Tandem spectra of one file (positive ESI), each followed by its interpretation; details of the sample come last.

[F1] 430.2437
Large [over 25%]: 216.1230 [C10H18NO4+] 159.0651 [C7H11O4+] 123.1170 [C9H15+] | Medium [5 to 25%]: 430.2414 [C21H36NO8+ (precursor)] 176.0916 [C7H14NO4+] 115.0390 [C5H7O3+] 102.0914 [C5H12NO+] 99.0443 [C5H7O2+] 84.0813 [C5H10N+ tetrahydropyridinium (piperidine type)] 81.0706 [C6H9+]
ID: [M+H]+ of C21H35NO8, probably COC(=O)CCC(=O)OCCN1C(C)(C)CC(OC(=O)CCC(=O)OC)CC1(C)C. Class: Carboxylic acids and derivatives. Retention time: 4.9 min.
Ranked candidates for C21H35NO8 [M+H]+: COC(=O)CCC(=O)OCCN1C(C)(C)CC(OC(=O)CCC(=O)OC)CC1(C)C 77% | none of these 23%

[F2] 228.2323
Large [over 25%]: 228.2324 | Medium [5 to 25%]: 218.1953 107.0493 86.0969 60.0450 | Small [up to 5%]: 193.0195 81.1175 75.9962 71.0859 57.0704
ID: Likely formula C14H29NO ([M+H]+, ion C14H30NO+). Retention time: 4.9 min.

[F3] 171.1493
Large [over 25%]: 171.1493 [C9H19N2O+ (precursor)] 89.0714 [C3H9N2O+] 72.0450 [C3H6NO+] | Medium [5 to 25%]: 111.0807 [C7H11O+] 83.0860 [C6H11+] 55.0550 [C4H7+] | Small [up to 5%]: 153.0912 148.9767 125.0958 93.0701
ID: Likely formula C9H18N2O ([M+H]+, ion C9H19N2O+). Retention time: 5.1 min.
Ranked candidates for C9H18N2O [M+H]+: 3-Cyclohexyl-1,1-dimethylurea, CN(C)C(=O)NC1CCCCC1 28% | none of these 72%

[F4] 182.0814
Large [over 25%]: 164.0706 [C9H10NO2+] 136.0758 [C8H10NO+] | Medium [5 to 25%]: 176.9808 139.9823 116.9663 | Small [up to 5%]: 182.0803 [C9H12NO3+ (precursor)] 156.9977 80.9453
ID: Likely formula C9H11NO3 ([M+H]+, ion C9H12NO3+). Retention time: 5.2 min.

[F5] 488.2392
Large [over 25%]: 190.0862 [C11H12NO2+] 107.0494 [C7H7O+] | Medium [5 to 25%]: 470.2287 [C25H32N3O6+] 425.2068 [C24H29N2O5+] 289.1543 [C16H21N2O3+] 244.1330 [C15H18NO2+] 208.0968 [C11H14NO3+] 173.0599 [C11H9O2+] 138.0913 [C8H12NO+] 72.0814 [C4H10N+]
ID: Ion formula probably C25H34N3O7+. Retention time: 5.3 min.

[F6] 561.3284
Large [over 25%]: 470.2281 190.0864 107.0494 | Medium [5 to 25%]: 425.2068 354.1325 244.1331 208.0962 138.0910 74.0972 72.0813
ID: Fragments with one fitting formula: 107.0494 C7H7O+, 72.0813 C4H10N+. Retention time: 5.3 min.

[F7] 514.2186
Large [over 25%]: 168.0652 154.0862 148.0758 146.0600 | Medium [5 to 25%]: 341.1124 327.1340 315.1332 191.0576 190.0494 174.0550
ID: Fragments with one fitting formula: 154.0862 C8H12NO2+, 146.0600 C9H8NO+. Retention time: 5.3 min.

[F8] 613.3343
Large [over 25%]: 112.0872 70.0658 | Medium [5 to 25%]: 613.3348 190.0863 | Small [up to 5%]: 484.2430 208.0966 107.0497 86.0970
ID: Tentative formulas, best first: C31H45N6O7+ (score 0.08, explains 100%). Fragments with one fitting formula: 112.0872 C5H10N3+, 70.0658 C4H8N+. Often a marker: 70.0658 (proline immonium); isomers are possible. Retention time: 5.3 min.

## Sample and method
Species: Nodularia sphaerocarpa PCC 7804
Mass spectrometer: Q Exactive HF
This injection: extract: solid phase extraction; material: culture supernatant; setting: shaking flask culture
Project: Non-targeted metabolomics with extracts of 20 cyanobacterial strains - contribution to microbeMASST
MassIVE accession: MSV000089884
